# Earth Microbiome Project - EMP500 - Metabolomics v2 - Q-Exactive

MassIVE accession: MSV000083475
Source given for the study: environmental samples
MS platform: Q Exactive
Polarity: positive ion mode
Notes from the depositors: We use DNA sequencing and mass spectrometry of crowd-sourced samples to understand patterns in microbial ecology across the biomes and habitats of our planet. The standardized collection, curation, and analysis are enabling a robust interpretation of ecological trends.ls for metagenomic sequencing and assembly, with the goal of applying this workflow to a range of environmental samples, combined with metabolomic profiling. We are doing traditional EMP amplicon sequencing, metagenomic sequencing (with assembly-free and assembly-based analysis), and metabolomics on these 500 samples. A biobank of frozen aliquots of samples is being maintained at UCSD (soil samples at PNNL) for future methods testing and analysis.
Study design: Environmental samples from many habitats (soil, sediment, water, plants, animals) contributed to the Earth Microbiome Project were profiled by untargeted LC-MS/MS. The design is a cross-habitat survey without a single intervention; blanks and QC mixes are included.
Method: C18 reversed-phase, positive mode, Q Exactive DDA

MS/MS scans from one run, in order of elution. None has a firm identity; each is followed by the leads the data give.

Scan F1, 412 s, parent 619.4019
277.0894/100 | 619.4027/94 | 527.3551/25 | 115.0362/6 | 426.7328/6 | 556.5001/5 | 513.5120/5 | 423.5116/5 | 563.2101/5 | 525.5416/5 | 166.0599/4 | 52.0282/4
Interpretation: Ranked ion formulas (unconfirmed): C30H60NaO11+ (61% of fragment height).

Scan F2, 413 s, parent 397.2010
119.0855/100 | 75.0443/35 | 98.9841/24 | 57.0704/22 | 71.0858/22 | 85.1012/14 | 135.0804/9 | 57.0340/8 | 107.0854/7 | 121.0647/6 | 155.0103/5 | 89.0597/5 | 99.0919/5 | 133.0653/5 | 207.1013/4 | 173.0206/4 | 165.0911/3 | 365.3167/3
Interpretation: Ion formula probably C24H29O5+. A better scan would help confirm this.
Fragment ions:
  57.0340 = C3H5O+
  57.0704 = C4H9+
  71.0858 = C5H11+
  75.0443 = C3H7O2+
  85.1012 = C6H13+
  107.0854 = C8H11+
  119.0855 = C9H11+
  121.0647 = C8H9O+
  133.0653 = C9H9O+
  135.0804 = C9H11O+
  207.1013 = C12H15O3+

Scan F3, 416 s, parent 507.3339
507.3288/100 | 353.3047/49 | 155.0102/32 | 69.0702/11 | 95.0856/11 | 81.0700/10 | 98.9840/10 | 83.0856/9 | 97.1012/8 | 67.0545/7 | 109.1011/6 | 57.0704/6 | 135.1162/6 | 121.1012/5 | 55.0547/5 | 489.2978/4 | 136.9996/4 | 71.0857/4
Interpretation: Fragments with one fitting formula: 121.1012 C9H13+, 109.1011 C8H13+, 97.1012 C7H13+, 95.0856 C7H11+, 83.0856 C6H11+, 81.0700 C6H9+, 71.0857 C5H11+, 69.0702 C5H9+, 67.0545 C5H7+, 57.0704 C4H9+, 55.0547 C4H7+.

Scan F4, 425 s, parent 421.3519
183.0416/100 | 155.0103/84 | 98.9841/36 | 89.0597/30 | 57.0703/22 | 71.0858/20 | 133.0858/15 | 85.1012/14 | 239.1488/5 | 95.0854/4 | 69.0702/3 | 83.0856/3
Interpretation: Ion formula probably C23H49O6+. Some main peaks are unassigned, so the spectrum may be mixed.

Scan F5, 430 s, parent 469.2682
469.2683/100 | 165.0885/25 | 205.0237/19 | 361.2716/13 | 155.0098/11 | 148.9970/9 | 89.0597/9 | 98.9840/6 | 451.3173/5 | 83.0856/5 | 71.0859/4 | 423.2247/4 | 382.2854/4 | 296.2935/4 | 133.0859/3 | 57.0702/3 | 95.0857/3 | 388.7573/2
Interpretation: Fragments with one fitting formula: 133.0859 C6H13O3+, 95.0857 C7H11+, 89.0597 C4H9O2+, 83.0856 C6H11+, 71.0859 C5H11+, 57.0702 C4H9+. Commonly read as 89.0597 (polyethylene glycol unit), though other structures fit. Ranked ion formulas (unconfirmed): C23H43NaO6P+ (74% of fragment height).

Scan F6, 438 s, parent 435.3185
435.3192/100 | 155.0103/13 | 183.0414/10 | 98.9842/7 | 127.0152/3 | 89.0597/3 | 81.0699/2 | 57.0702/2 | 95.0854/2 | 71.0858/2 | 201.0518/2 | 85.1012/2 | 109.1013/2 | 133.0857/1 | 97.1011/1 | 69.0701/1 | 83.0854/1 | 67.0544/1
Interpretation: Ion formula probably C23H44N2NaO4+. Another ion of the same compound would help confirm this.
Fragment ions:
  57.0702 = C4H9+
  67.0544 = C5H7+
  69.0701 = C5H9+
  71.0858 = C5H11+
  81.0699 = C6H9+
  83.0854 = C6H11+
  85.1012 = C6H13+
  95.0854 = C7H11+
  97.1011 = C7H13+
  109.1013 = C8H13+
  435.3192 = precursor

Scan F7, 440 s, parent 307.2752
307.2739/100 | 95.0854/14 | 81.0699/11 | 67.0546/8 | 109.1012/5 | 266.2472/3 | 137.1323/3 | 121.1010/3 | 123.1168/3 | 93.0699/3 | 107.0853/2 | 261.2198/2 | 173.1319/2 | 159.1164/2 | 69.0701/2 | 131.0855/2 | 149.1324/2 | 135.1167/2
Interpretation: Fragments with one fitting formula: 149.1324 C11H17+, 137.1323 C10H17+, 135.1167 C10H15+, 123.1168 C9H15+, 121.1010 C9H13+, 109.1012 C8H13+, 107.0853 C8H11+, 95.0854 C7H11+, 93.0699 C7H9+, 81.0699 C6H9+, 69.0701 C5H9+, 67.0546 C5H7+. Ranked ion formulas (unconfirmed): C19H35N2O+ (92% of fragment height).

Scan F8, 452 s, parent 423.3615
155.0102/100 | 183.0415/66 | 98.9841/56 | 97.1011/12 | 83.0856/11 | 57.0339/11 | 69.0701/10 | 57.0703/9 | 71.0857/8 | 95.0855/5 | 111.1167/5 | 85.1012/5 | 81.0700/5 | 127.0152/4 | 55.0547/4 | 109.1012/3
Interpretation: Ion formula C30H47O+; adduct and structure open. Another ion of the same compound would help confirm this. Some main peaks are unassigned, so the spectrum may be mixed.

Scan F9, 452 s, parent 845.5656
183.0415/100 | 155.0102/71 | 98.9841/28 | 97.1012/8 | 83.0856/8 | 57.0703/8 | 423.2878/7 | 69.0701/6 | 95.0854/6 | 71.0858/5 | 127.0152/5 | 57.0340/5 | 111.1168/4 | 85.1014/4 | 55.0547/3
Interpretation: A weak lead: LPA O-18:1, C21H43O6P, [2M+H]+. Another ion of the same compound would help confirm this.
Fragment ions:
  57.0340 = C3H5O+
  57.0703 = C4H9+
  69.0701 = C5H9+
  71.0858 = C5H11+
  83.0856 = C6H11+
  85.1014 = C6H13+
  95.0854 = C7H11+
  97.1012 = C7H13+
  98.9841 = H4O4P+
  111.1168 = C8H15+
  127.0152 = C2H8O4P+
  155.0102 = C3H8O5P+
  183.0415 = C5H12O5P+

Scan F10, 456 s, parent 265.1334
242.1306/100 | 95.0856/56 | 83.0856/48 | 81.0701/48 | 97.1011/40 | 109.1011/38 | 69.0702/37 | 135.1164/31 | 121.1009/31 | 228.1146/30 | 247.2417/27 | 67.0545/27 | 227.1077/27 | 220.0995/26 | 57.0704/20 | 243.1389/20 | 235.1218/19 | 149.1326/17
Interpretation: Ion formula probably C17H17N2O+. Another ion of the same compound would help confirm this.
Fragment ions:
  57.0704 = C4H9+
  67.0545 = C5H7+
  69.0702 = C5H9+
  81.0701 = C6H9+
  83.0856 = C6H11+
  95.0856 = C7H11+
  121.1009 = C9H13+
  220.0995 = C15H12N2+•

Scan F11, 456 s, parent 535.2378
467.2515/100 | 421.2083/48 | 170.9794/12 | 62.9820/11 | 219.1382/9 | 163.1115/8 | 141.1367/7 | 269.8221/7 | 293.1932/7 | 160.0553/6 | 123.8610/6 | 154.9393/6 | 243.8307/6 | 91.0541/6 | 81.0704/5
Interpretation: Fragments with one fitting formula: 163.1115 C11H15O+, 91.0541 C7H7+.

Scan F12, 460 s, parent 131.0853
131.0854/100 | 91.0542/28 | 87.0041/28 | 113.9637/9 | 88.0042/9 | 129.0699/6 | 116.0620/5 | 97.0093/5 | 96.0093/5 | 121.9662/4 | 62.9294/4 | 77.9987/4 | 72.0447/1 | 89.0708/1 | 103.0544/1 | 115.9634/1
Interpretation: Ion formula C10H11+; adduct and structure open.

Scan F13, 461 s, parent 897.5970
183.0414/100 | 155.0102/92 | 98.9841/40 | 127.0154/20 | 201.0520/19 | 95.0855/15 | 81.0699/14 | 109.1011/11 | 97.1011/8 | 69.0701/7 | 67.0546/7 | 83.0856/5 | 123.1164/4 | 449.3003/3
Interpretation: Ion formula probably C46H91O12P2+. Another ion of the same compound would help confirm this.
Fragment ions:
  67.0546 = C5H7+
  69.0701 = C5H9+
  81.0699 = C6H9+
  83.0856 = C6H11+
  95.0855 = C7H11+
  97.1011 = C7H13+
  98.9841 = H4O4P+
  109.1011 = C8H13+
  123.1164 = C9H15+
  127.0154 = C2H8O4P+
  155.0102 = C3H8O5P+
  183.0414 = C5H12O5P+
  201.0520 = C5H14O6P+

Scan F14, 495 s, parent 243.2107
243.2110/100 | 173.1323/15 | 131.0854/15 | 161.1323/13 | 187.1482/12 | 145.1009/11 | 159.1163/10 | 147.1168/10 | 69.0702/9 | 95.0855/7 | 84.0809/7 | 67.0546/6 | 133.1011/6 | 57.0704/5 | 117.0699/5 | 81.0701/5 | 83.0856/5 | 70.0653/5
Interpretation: Mass differences fit C4H8 to 187.1482. Fragments with one fitting formula: 173.1323 C13H17+, 161.1323 C12H17+, 159.1163 C12H15+, 147.1168 C11H15+, 145.1009 C11H13+, 133.1011 C10H13+, 131.0854 C10H11+, 117.0699 C9H9+, 95.0855 C7H11+, 83.0856 C6H11+, 81.0701 C6H9+, 69.0702 C5H9+, 67.0546 C5H7+, 57.0704 C4H9+.

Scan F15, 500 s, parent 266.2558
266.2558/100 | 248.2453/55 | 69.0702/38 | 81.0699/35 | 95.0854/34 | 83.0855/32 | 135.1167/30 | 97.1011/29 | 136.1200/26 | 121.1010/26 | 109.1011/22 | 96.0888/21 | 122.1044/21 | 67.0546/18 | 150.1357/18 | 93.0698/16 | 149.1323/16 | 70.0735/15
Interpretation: Ion formula C18H33O+; adduct and structure open. What was isolated is the M+1 isotope of that ion.

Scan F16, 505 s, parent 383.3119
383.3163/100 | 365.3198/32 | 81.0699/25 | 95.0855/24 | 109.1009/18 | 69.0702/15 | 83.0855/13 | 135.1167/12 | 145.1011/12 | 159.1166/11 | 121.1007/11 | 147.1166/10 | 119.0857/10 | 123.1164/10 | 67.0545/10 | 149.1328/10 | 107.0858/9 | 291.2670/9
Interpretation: Fragments with one fitting formula: 159.1166 C12H15+, 149.1328 C11H17+, 147.1166 C11H15+, 145.1011 C11H13+, 135.1167 C10H15+, 123.1164 C9H15+, 121.1007 C9H13+, 119.0857 C9H11+, 109.1009 C8H13+, 107.0858 C8H11+, 95.0855 C7H11+, 83.0855 C6H11+, 81.0699 C6H9+, 69.0702 C5H9+, 67.0545 C5H7+.

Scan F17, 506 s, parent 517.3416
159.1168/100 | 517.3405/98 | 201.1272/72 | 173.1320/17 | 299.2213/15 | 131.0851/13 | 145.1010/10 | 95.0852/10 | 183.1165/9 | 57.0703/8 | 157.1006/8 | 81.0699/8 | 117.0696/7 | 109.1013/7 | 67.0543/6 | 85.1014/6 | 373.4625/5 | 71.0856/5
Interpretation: Ion formula probably C33H45N2O3+. Another ion of the same compound would help confirm this.
Fragment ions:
  57.0703 = C4H9+
  67.0543 = C5H7+
  71.0856 = C5H11+
  81.0699 = C6H9+
  85.1014 = C6H13+
  95.0852 = C7H11+
  109.1013 = C8H13+
  117.0696 = C9H9+
  131.0851 = C10H11+
  145.1010 = C11H13+
  157.1006 = C12H13+
  159.1168 = C12H15+
  173.1320 = C13H17+
  183.1165 = C14H15+
  201.1272 = C14H17O+
  517.3405 = precursor

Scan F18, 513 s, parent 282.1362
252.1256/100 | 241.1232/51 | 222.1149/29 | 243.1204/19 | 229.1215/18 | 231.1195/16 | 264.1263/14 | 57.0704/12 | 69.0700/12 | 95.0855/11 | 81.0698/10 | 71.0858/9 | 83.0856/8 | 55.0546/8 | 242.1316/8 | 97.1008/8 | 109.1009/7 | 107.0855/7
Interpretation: Mass differences fit H2O to 264.1263, CH2O to 252.1256, C2H4O2 to 222.1149. Fragments with one fitting formula: 109.1009 C8H13+, 107.0855 C8H11+, 97.1008 C7H13+, 95.0855 C7H11+, 83.0856 C6H11+, 81.0698 C6H9+, 71.0858 C5H11+, 69.0700 C5H9+, 57.0704 C4H9+, 55.0546 C4H7+. Ranked ion formulas (unconfirmed): C14H21ClN3O+ (67% of fragment height); C13H21N3O2P+ (82% of fragment height).

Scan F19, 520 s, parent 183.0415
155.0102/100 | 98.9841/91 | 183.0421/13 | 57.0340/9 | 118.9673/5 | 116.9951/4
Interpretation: Ion C5H12O5P+, likely [M+H]+ of C5H11O5P; structure open. Class: Organic phosphoric acids and derivatives.
Possible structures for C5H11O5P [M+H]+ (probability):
  30% ethyl oxiran-2-ylmethyl hydrogen phosphate, CCOP(=O)(O)OCC1CO1
  10% CCOP1(=O)OCC(CO)O1 (in silico)
  3% CCOP1(=O)OCC(O)CO1 (in silico)
  57% none of these
Fragment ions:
  57.0340 = C3H5O+
  98.9841 = H4O4P+ (C5H8O lost)
  155.0102 = C3H8O5P+ (C2H4 lost)
  183.0421 = precursor

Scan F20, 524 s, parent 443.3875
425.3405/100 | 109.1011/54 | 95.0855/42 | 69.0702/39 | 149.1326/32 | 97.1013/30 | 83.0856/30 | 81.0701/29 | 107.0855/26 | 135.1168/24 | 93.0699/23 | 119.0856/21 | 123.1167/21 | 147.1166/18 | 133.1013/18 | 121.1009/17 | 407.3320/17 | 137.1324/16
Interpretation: Ion C30H51O2+, likely [M+H]+ of C30H50O2; structure open. A better scan would help confirm this.
Fragment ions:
  69.0702 = C5H9+
  81.0701 = C6H9+
  83.0856 = C6H11+
  93.0699 = C7H9+
  95.0855 = C7H11+
  97.1013 = C7H13+
  107.0855 = C8H11+
  109.1011 = C8H13+
  119.0856 = C9H11+
  121.1009 = C9H13+
  123.1167 = C9H15+
  133.1013 = C10H13+
  135.1168 = C10H15+
  137.1324 = C10H17+
  147.1166 = C11H15+
  149.1326 = C11H17+

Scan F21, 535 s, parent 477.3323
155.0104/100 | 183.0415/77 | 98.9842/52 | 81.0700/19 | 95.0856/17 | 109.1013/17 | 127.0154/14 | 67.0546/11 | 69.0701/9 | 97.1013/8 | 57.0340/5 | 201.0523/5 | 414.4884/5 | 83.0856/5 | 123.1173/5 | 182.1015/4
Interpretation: Fragments with one fitting formula: 109.1013 C8H13+, 97.1013 C7H13+, 95.0856 C7H11+, 81.0700 C6H9+, 69.0701 C5H9+, 67.0546 C5H7+. Ranked ion formulas (unconfirmed): C25H50O6P+ (87% of fragment height).

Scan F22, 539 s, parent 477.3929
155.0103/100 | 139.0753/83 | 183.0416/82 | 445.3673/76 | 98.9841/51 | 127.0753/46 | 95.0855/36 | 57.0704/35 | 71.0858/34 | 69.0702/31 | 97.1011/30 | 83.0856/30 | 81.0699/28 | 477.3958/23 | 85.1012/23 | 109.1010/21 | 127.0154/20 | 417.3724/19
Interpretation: Ion formula C30H53O4+; adduct and structure open.
Fragment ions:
  57.0704 = C4H9+
  69.0702 = C5H9+
  71.0858 = C5H11+
  81.0699 = C6H9+
  83.0856 = C6H11+
  85.1012 = C6H13+
  95.0855 = C7H11+
  97.1011 = C7H13+
  109.1010 = C8H13+
  127.0753 = C7H11O2+
  139.0753 = C8H11O2+
  417.3724 = C28H49O2+ (C2H4O2 lost)
  445.3673 = C29H49O3+ (CH4O lost)
  477.3958 = precursor

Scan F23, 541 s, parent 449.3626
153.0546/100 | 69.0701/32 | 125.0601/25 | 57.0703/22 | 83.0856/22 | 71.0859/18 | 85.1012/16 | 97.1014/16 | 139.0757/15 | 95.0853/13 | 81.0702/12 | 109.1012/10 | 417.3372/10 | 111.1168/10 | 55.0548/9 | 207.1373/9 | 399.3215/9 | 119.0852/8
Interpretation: Ion formula probably C28H49O4+.
Fragment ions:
  55.0548 = C4H7+
  57.0703 = C4H9+
  69.0701 = C5H9+
  71.0859 = C5H11+
  81.0702 = C6H9+
  83.0856 = C6H11+
  85.1012 = C6H13+
  95.0853 = C7H11+
  97.1014 = C7H13+
  109.1012 = C8H13+
  111.1168 = C8H15+
  119.0852 = C9H11+
  125.0601 = C7H9O2+
  139.0757 = C8H11O2+
  153.0546 = C8H9O3+
  207.1373 = C13H19O2+
  417.3372 = C27H45O3+ (CH4O lost)

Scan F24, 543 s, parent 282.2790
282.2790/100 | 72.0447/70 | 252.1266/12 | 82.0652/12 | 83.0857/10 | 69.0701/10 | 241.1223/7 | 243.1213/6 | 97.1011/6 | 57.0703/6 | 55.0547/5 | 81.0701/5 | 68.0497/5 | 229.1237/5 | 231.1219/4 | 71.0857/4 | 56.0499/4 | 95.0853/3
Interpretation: Ion C18H36NO+, likely [M+H]+ of C18H35NO; structure open.
Possible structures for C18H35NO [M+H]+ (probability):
  16% CCCCCCCCCCCCCCCC=CC=NO (in silico)
  84% none of these
Fragment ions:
  55.0547 = C4H7+
  56.0499 = C3H6N+
  57.0703 = C4H9+
  68.0497 = C4H6N+
  69.0701 = C5H9+
  71.0857 = C5H11+
  72.0447 = C3H6NO+
  81.0701 = C6H9+
  82.0652 = C5H8N+
  83.0857 = C6H11+
  95.0853 = C7H11+
  97.1011 = C7H13+
  282.2790 = precursor

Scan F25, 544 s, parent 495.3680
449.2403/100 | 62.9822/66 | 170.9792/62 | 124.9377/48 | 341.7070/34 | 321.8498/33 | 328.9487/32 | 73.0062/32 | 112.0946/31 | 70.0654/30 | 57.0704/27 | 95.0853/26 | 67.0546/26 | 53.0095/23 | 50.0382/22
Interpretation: Fragments with one fitting formula: 95.0853 C7H11+, 70.0654 C4H8N+, 67.0546 C5H7+, 57.0704 C4H9+. Commonly read as 70.0654 (proline immonium), though other structures fit.
